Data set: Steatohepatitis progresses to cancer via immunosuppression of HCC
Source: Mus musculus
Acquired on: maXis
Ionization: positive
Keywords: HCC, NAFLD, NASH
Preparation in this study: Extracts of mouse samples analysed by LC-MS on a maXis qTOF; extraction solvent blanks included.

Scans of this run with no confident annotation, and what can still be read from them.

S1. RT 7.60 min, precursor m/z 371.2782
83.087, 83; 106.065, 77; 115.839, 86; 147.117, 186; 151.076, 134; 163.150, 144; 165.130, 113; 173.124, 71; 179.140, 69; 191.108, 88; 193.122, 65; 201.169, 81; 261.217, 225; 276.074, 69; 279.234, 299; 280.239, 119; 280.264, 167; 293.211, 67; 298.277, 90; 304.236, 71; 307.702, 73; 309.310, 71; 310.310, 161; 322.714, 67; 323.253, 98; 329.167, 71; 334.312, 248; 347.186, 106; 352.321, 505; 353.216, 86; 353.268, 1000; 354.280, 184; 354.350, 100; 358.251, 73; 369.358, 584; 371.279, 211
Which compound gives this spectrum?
Tentative composition C21H39O5+.

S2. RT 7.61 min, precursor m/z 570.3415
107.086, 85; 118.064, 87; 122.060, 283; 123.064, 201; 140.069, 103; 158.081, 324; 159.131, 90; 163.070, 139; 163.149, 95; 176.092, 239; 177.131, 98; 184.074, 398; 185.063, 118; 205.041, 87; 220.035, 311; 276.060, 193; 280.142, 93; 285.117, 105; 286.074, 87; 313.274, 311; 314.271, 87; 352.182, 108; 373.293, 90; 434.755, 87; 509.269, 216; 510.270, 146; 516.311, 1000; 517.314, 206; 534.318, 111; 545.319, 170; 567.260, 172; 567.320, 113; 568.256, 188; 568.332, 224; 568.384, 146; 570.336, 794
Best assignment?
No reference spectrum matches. Formula: undetermined. Precursor loses 2 H2O to 534.318. Low-mass fragments fit 158.081 C7H12NO3+, 122.060 C7H8NO+.

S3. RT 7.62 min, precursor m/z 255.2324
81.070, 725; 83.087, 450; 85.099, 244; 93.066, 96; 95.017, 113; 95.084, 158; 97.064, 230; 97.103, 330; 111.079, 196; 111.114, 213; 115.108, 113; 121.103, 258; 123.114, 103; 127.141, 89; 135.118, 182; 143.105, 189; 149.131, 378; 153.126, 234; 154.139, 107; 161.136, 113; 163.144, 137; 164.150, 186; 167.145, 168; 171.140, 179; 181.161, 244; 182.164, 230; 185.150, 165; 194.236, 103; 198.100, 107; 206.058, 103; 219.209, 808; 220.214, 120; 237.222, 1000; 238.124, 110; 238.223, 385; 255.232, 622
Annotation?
Composition C16H31O2+; not identified further.

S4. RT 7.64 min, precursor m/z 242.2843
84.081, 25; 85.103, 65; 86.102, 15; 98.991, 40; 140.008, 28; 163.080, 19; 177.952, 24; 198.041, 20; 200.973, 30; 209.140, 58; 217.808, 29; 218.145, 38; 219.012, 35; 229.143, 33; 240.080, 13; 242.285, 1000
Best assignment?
Tentative composition C16H36N+.

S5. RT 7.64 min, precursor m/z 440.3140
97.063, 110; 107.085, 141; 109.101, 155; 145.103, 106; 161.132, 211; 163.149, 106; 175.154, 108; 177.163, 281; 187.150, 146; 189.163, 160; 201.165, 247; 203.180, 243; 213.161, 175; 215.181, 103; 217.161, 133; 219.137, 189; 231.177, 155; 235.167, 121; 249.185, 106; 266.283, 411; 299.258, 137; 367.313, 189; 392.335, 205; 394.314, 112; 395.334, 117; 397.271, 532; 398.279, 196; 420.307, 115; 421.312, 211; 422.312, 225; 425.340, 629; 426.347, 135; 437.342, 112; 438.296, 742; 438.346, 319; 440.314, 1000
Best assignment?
Tentative composition C28H42NO3+. This scan alone may not settle the call.

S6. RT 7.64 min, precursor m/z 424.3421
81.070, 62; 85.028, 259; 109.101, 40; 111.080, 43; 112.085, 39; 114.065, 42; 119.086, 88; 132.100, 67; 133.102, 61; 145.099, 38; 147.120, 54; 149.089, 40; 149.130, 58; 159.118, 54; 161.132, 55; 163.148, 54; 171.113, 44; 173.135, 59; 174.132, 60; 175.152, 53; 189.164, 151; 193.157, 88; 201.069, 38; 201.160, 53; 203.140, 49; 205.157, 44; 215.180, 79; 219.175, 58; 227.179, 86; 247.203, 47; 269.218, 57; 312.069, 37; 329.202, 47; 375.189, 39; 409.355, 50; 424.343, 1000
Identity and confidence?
Tentative composition C25H46NO4+.

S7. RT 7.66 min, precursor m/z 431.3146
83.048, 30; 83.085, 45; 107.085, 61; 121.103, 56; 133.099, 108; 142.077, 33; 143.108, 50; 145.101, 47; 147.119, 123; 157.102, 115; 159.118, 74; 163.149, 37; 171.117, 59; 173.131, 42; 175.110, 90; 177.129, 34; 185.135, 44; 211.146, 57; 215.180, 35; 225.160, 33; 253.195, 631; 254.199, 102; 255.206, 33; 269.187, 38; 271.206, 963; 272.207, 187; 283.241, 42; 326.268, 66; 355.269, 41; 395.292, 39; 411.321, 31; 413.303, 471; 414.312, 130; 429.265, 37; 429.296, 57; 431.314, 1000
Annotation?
Composition C27H43O4+; not identified further. This scan alone may not settle the call.
Fragment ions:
m/z 83.085 C6H11+
m/z 107.085 C8H11+
m/z 145.101 C11H13+
m/z 157.102 C12H13+
m/z 171.117 C13H15+
m/z 253.195 C19H25+
m/z 271.206 C19H27O+
m/z 283.241 C21H31+
m/z 413.303 C27H41O3+
m/z 414.312 C27H42O3+•
m/z 431.314 C27H43O4+ precursor

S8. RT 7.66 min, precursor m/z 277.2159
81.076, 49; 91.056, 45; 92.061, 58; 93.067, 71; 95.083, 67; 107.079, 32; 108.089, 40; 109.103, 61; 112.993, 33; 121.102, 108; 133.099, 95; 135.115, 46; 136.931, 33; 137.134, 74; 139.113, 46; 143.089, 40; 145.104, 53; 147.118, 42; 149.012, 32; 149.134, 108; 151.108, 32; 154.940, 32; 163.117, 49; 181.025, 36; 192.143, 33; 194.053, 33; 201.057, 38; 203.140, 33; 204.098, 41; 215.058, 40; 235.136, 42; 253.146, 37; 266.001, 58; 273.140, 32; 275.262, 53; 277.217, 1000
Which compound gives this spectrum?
Tentative composition C18H29O2+.
